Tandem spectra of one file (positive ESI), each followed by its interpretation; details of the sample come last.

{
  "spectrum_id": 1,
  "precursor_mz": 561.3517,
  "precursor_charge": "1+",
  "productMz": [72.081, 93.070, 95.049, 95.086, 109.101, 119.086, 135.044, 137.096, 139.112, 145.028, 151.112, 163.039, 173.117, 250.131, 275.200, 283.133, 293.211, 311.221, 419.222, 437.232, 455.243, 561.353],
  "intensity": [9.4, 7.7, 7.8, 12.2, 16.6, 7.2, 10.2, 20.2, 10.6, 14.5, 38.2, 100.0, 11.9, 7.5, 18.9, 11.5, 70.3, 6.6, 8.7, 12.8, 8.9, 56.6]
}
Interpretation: Tentative formulas, best first: C31H49N2O7+ (score 0.62, explains 88%). Under C31H49N2O7+: peaks explained: 311.221 C18H31O4+, 293.211 C18H29O3+, 283.133 C18H19O3+, 275.200 C18H27O2+, 173.117 C9H17O3+, 163.039 C9H7O3+, 151.112 C10H15O+, 145.028 C9H5O2+, 139.112 C9H15O+, 137.096 C9H13O+, 135.044 C8H7O2+, 119.086 C9H11+, 109.101 C8H13+, 95.086 C7H11+, 95.049 C6H7O+, 93.070 C7H9+, 72.081 C4H10N+. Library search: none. Eluted at 561 s.

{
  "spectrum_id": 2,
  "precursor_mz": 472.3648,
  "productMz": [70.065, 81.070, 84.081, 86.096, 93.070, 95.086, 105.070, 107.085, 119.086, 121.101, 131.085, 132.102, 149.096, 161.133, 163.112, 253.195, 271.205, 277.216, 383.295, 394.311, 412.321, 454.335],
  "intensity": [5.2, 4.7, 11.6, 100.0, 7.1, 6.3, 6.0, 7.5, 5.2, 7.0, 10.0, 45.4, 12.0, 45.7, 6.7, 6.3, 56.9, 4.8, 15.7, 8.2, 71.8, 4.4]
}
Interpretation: Low-mass fragments fit 163.112 C11H15O+, 161.133 C12H17+, 149.096 C10H13O+, 132.102 C6H14NO2+, 131.085 C10H11+, 121.101 C9H13+, 119.086 C9H11+, 107.085 C8H11+, 105.070 C8H9+, 95.086 C7H11+, 93.070 C7H9+, 86.096 C5H12N+, 84.081 C5H10N+, 70.065 C4H8N+. Commonly read as 86.096 (leucine or isoleucine immonium), though other structures fit. No formula scored well. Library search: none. Eluted at 570 s.

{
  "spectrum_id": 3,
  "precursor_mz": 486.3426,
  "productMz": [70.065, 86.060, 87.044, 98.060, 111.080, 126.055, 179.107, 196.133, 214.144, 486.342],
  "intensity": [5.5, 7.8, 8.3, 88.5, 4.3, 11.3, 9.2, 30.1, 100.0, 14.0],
  "ann": ["C4H8N+", "C4H8NO+", "C4H7O2+", "C5H8NO+", "C7H11O+", "C6H8NO2+", "C11H15O2+", "C11H18NO2+", "C11H20NO3+", "C26H48NO7+ (precursor)"]
}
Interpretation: Best ion formula, uncertain: C26H48NO7+. Eluted at 578 s.
Structure candidates for C26H47NO7 [M+H]+, most likely first: [(2S,3S,4R)-2-acetamido-3,4-diacetyloxyoctadecyl] acetate, CCCCCCCCCCCCCCC(OC(C)=O)C(OC(C)=O)C(COC(C)=O)NC(C)=O (0.36); not listed (0.64)

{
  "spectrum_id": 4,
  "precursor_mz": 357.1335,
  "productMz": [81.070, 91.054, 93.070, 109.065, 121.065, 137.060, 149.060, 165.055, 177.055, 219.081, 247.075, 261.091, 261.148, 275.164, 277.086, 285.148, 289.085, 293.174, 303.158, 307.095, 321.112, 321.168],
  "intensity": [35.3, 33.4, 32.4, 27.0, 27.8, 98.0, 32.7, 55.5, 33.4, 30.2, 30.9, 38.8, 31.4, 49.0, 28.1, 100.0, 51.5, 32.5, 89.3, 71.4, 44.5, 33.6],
  "ann": ["C6H9+", "C7H7+", "C7H9+", "C7H9O+", "C8H9O+", "C8H9O2+", "C9H9O2+", "C9H9O3+", "C10H9O3+", "C16H11O+", "C17H11O2+", "C18H13O2+", "", "", "C18H13O3+", "C18H21O3+", "C19H13O3+", "", "", "C19H15O4+", "C20H17O4+", ""]
}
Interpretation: Best ion formula, uncertain: C20H21O6+. Eluted at 580 s.
Structure candidates for C20H20O6 [M+H]+, most likely first: Balanophonin, COc1cc(C2Oc3c(OC)cc(C=CC=O)cc3C2CO)ccc1O (0.21); not listed (0.79)

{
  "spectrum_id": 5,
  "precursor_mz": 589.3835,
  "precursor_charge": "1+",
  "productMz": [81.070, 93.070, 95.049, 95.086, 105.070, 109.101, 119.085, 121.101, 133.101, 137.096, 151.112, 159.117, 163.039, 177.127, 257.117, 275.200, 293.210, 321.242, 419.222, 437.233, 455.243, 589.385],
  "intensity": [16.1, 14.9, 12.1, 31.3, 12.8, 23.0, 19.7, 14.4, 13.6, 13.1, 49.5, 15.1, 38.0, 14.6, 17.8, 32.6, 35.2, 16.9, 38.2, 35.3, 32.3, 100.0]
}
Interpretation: Tentative formulas, best first: C33H53N2O7+ (score 0.72, explains 81%). Under C33H53N2O7+: fragment formulas: 321.242 C20H33O3+, 293.210 C18H29O3+, 275.200 C18H27O2+, 257.117 C16H17O3+, 177.127 C12H17O+, 163.039 C9H7O3+, 159.117 C12H15+, 151.112 C10H15O+, 137.096 C9H13O+, 133.101 C10H13+, 121.101 C9H13+, 119.085 C9H11+, 109.101 C8H13+, 105.070 C8H9+, 95.086 C7H11+, 95.049 C6H7O+, 93.070 C7H9+, 81.070 C6H9+. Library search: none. Eluted at 585 s.

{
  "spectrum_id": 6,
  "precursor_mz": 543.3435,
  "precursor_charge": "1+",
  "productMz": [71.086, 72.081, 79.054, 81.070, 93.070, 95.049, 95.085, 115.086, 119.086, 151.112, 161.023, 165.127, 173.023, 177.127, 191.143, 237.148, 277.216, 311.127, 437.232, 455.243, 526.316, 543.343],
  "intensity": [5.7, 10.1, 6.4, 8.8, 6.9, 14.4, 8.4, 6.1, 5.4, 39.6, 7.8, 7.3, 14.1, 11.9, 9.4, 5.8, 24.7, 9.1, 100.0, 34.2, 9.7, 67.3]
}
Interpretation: Low-mass fragments fit 165.127 C11H17O+, 151.112 C10H15O+, 119.086 C9H11+, 115.086 C5H11N2O+, 95.085 C7H11+, 95.049 C6H7O+, 93.070 C7H9+, 81.070 C6H9+, 79.054 C6H7+, 72.081 C4H10N+, 71.086 C5H11+. No formula scored well. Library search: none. Eluted at 587 s.

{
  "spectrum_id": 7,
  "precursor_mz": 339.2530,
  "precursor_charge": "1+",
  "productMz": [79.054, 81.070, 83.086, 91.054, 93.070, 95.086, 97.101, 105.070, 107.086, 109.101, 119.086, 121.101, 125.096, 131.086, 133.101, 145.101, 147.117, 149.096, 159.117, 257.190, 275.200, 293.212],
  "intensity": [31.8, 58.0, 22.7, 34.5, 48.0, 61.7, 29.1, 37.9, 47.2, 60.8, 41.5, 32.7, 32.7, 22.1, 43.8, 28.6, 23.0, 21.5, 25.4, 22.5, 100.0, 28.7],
  "ann": ["C6H7+", "C6H9+", "C6H11+", "C7H7+", "C7H9+", "C7H11+", "C7H13+", "C8H9+", "C8H11+", "C8H13+", "C9H11+", "C9H13+", "C8H13O+", "C10H11+", "C10H13+", "C11H13+", "C11H15+", "C10H13O+", "C12H15+", "C18H25O+", "C18H27O2+", "C18H29O3+"]
}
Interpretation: A weak lead: FA 18:3;O2 ethyl ester, C20H34O4, [M+H]+. Eluted at 655 s.

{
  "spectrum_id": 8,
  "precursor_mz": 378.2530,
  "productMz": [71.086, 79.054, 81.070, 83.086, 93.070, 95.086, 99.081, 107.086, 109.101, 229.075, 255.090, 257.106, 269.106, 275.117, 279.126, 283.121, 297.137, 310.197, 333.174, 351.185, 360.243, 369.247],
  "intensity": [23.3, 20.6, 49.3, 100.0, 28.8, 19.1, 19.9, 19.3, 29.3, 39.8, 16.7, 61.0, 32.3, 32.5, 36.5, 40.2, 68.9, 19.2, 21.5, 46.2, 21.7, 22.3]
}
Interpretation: Mass differences fit H2O to 360.243. Low-mass fragments fit 109.101 C8H13+, 107.086 C8H11+, 99.081 C6H11O+, 95.086 C7H11+, 93.070 C7H9+, 83.086 C6H11+, 81.070 C6H9+, 79.054 C6H7+, 71.086 C5H11+. No formula scored well. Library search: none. Eluted at 669 s.

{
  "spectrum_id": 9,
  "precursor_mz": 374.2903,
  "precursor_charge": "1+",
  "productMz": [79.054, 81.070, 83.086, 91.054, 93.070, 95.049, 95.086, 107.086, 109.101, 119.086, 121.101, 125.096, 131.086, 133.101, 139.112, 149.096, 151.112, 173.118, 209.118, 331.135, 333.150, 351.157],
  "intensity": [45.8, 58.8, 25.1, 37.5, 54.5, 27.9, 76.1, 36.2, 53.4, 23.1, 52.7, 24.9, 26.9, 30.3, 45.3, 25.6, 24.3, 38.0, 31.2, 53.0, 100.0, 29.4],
  "ann": ["C6H7+", "C6H9+", "C6H11+", "C7H7+", "C7H9+", "C6H7O+", "C7H11+", "C8H11+", "C8H13+", "C9H11+", "C9H13+", "C8H13O+", "C10H11+", "C10H13+", "C9H15O+", "C10H13O+", "C10H15O+", "C9H17O3+", "", "", "", ""]
}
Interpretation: Ion C20H40NO5+, likely [M+NH4]+ of C20H36O5; structure open. Eluted at 741 s.

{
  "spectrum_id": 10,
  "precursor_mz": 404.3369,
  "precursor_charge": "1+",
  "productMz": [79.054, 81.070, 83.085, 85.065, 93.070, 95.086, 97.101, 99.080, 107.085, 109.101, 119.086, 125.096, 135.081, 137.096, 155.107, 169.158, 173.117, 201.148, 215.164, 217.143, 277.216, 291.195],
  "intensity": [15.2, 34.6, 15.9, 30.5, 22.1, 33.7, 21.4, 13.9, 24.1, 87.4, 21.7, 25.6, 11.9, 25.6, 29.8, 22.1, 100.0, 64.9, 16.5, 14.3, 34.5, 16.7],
  "ann": ["C6H7+", "C6H9+", "C6H11+", "C5H9O+", "C7H9+", "C7H11+", "C7H13+", "C6H11O+", "C8H11+", "C8H13+", "C9H11+", "C8H13O+", "C9H11O+", "C9H13O+", "C9H15O2+", "C11H21O+", "C9H17O3+", "C11H21O3+", "C12H23O3+", "C11H21O4+", "", ""]
}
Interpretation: Ion C22H46NO5+, likely [M+NH4]+ of C22H42O5; structure open. Eluted at 754 s.

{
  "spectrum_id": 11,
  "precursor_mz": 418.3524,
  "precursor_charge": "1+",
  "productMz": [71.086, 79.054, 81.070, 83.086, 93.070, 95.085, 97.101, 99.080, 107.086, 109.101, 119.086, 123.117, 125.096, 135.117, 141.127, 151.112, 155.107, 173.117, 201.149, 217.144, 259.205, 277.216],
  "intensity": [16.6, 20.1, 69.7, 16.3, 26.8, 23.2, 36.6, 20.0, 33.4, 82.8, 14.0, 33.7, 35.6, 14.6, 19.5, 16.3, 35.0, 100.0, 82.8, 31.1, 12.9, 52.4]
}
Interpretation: Tentative formulas, best first: C23H48NO5+ (score 0.79, explains 94%). Top candidate: [M+NH4]+ of C23H44O5. Under C23H48NO5+: peaks explained: 217.144 C11H21O4+, 201.149 C11H21O3+, 173.117 C9H17O3+, 155.107 C9H15O2+, 151.112 C10H15O+, 141.127 C9H17O+, 135.117 C10H15+, 125.096 C8H13O+, 123.117 C9H15+, 119.086 C9H11+, 109.101 C8H13+, 107.086 C8H11+, 99.080 C6H11O+, 97.101 C7H13+, 95.085 C7H11+, 93.070 C7H9+, 83.086 C6H11+, 81.070 C6H9+, 79.054 C6H7+, 71.086 C5H11+. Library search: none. Eluted at 766 s.

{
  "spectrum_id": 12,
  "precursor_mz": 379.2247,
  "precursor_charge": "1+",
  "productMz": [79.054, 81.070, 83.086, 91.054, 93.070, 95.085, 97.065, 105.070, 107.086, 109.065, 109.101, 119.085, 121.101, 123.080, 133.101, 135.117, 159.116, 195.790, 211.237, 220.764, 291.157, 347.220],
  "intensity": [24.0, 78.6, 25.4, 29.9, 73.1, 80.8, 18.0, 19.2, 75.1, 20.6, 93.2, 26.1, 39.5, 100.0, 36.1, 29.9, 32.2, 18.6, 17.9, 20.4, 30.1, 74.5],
  "ann": ["C6H7+", "C6H9+", "C6H11+", "C7H7+", "C7H9+", "C7H11+", "C6H9O+", "C8H9+", "C8H11+", "C7H9O+", "C8H13+", "C9H11+", "C9H13+", "C8H11O+", "C10H13+", "C10H15+", "C12H15+", "", "", "", "", ""]
}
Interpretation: Best ion formula, uncertain: C20H36KO4+. Another ion of the same compound would help confirm this. Eluted at 771 s.

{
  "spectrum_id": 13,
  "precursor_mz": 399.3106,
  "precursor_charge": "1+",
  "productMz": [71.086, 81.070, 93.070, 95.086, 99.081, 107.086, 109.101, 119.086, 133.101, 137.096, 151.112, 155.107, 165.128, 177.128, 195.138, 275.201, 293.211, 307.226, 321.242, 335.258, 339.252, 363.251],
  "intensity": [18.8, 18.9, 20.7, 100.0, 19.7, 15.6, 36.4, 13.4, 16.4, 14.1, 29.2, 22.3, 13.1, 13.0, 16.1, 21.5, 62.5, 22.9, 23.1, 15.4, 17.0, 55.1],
  "ann": ["C5H11+", "C6H9+", "C7H9+", "C7H11+", "C6H11O+", "C8H11+", "C8H13+", "C9H11+", "C10H13+", "C9H13O+", "C10H15O+", "C9H15O2+", "C11H17O+", "C12H17O+", "C12H19O2+", "", "", "", "C20H33O3+", "C21H35O3+", "C20H35O4+", ""]
}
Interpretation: Best ion formula, uncertain: C23H43O5+. Eluted at 783 s.

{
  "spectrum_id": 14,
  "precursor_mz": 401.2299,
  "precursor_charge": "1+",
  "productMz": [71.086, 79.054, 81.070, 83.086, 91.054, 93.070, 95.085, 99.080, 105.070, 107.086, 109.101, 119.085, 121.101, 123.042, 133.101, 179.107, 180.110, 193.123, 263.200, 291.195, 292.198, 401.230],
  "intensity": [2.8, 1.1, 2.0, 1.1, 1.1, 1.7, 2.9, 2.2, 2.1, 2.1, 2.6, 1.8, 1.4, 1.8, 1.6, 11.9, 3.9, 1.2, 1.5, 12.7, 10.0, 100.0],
  "ann": ["C5H11+", "C6H7+", "C6H9+", "C6H11+", "C7H7+", "C7H9+", "C7H11+", "C6H11O+", "C8H9+", "C8H11+", "C8H13+", "C9H11+", "C9H13+", "C5H8NaO2+", "C10H13+", "C11H15O2+", "", "C12H17O2+", "C17H27O2+", "C18H27O3+", "", "C22H34NaO5+ (precursor)"]
}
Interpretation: Best ion formula, uncertain: C22H34NaO5+. Eluted at 808 s.
Structure candidates for C22H34O5 [M+Na]+, most likely first: 1,9-dideoxyforskolin, C=CC1(C)CC(=O)C2C3(C)CCCC(C)(C)C3C(O)C(OC(C)=O)C2(C)O1 (0.10); not listed (0.90)

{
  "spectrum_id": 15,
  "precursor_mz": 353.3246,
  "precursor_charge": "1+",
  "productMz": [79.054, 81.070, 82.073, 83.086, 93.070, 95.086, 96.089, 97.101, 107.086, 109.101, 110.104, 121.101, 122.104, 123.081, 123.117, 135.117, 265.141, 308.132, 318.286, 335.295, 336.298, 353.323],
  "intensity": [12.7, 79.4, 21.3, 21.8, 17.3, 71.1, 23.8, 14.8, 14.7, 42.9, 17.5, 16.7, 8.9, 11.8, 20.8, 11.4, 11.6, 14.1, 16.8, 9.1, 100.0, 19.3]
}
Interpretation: Composition C22H42NO2+; not identified further. The selected precursor is its M+1 isotope peak. Eluted at 834 s.

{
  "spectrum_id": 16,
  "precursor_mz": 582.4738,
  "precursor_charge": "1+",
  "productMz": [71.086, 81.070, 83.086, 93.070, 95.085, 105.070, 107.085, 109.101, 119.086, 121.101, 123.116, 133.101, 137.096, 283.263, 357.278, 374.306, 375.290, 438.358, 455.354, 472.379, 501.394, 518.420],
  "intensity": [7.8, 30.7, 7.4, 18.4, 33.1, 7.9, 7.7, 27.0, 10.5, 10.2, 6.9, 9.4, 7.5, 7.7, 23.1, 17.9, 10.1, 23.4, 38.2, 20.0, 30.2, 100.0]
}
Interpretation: Low-mass fragments fit 133.101 C10H13+, 123.116 C9H15+, 121.101 C9H13+, 119.086 C9H11+, 109.101 C8H13+, 107.085 C8H11+, 105.070 C8H9+, 95.085 C7H11+, 93.070 C7H9+, 83.086 C6H11+, 81.070 C6H9+, 71.086 C5H11+. No formula scored well. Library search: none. Eluted at 865 s.

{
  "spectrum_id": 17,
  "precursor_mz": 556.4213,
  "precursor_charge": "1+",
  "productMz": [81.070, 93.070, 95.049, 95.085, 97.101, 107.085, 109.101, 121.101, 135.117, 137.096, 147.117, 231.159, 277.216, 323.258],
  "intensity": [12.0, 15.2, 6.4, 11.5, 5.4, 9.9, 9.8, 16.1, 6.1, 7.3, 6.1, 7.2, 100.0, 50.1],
  "ann": ["C6H9+", "C7H9+", "C6H7O+", "C7H11+", "C7H13+", "C8H11+", "C8H13+", "C9H13+", "C10H15+", "C9H13O+", "C11H15+", "C12H23O4+", "C18H29O2+", "C20H35O3+"]
}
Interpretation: Best ion formula, uncertain: C31H58NO7+. Eluted at 869 s.

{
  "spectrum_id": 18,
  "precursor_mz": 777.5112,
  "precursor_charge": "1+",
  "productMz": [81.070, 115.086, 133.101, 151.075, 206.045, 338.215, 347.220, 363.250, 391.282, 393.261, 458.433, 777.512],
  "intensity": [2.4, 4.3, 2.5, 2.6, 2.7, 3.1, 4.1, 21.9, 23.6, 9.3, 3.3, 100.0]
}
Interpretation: Low-mass fragments fit 133.101 C10H13+, 115.086 C5H11N2O+, 81.070 C6H9+. No formula scored well. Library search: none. Eluted at 874 s.

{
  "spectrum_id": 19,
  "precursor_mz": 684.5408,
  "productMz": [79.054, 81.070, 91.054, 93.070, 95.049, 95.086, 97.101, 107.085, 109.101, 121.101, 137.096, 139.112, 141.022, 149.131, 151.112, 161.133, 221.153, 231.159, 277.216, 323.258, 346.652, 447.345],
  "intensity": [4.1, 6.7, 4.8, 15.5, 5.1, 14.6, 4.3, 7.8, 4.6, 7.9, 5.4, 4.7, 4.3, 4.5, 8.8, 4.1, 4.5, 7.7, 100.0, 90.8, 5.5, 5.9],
  "ann": ["C6H7+", "C6H9+", "C7H7+", "C7H9+", "C6H7O+", "C7H11+", "C7H13+", "C8H11+", "C8H13+", "C9H13+", "C9H13O+", "C9H15O+", "", "", "C10H15O+", "C12H17+", "", "C12H23O4+", "C18H29O2+", "C20H35O3+", "", ""]
}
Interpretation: Best ion formula, uncertain: C39H74NO8+. Eluted at 878 s.
Structure candidates for C39H70O8 [M+NH4]+, most likely first: Uvaribonin, CCCCCCCCCCCCC(O)C1CCC(C(CC(O)CCCCCCCCCC(O)CCC2=CC(C)OC2=O)OC(C)=O)O1 (0.22); Plagioneurin a, CCCCCCCCCCCCC(O)C1CCC(C(O)CC(CCCCC(O)CCCCCCCC2=CC(C)OC2=O)OC(C)=O)O1 (0.09); not listed (0.69)

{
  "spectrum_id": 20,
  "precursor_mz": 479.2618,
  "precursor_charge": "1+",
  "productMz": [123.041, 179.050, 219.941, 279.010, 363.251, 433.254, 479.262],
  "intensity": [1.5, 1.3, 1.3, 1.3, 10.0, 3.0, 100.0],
  "ann": ["C5H8NaO2+", "C13H7O+", "", "", "C20H36NaO4+", "", "C24H40NaO8+ (precursor)"]
}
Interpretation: Best ion formula, uncertain: C24H40NaO8+. Eluted at 885 s.

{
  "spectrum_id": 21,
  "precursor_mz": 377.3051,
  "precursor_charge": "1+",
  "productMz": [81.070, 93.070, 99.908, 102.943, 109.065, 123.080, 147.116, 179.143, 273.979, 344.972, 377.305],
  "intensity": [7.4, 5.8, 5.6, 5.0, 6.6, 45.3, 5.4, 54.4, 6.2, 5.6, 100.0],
  "ann": ["C6H9+", "C7H9+", "", "", "C7H9O+", "C8H11O+", "", "C12H19O+", "", "", "C24H41O3+ (precursor)"]
}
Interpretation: Ion C24H41O3+, likely [M+H]+ of C24H40O3; structure open. Eluted at 899 s.
Structure candidates for C24H40O3 [M+H]+, most likely first: CCCCCc1oc(C=CCCCCCCCCCCC(=O)O)c(C)c1C (in silico) (0.14); not listed (0.86)

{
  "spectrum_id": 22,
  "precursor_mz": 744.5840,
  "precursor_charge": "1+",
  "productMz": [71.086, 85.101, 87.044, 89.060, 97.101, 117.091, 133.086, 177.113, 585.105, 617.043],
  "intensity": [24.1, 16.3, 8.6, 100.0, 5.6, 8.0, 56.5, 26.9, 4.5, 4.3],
  "ann": ["C5H11+", "C6H13+", "C4H7O2+", "C4H9O2+", "C7H13+", "C6H13O2+", "C6H13O3+", "C8H17O4+", "", ""]
}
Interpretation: [M+NH4]+ of C38H78O12; a weak lead is CCCCCCCCCCCCCCCCOCCOCCOCCOCCOCCOCCOCCOCCOCCOCCOCCO or something close to it. Class: Organooxygen compounds. Eluted at 904 s.
Structure candidates for C38H78O12 [M+NH4]+, most likely first: CCCCCCCCCCCCCCCCOCCOCCOCCOCCOCCOCCOCCOCCOCCOCCOCCO (0.61); not listed (0.39)

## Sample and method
Sample origin: Solanum lycopersicum
Mass spectrometer: Q Exactive
Study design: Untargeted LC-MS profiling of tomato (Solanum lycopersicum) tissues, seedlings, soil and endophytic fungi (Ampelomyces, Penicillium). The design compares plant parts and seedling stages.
Extract: methanol-water (1:1)
Method: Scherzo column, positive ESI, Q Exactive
Material: Roots
Dataset: Tomato Endophyte Positive Mode
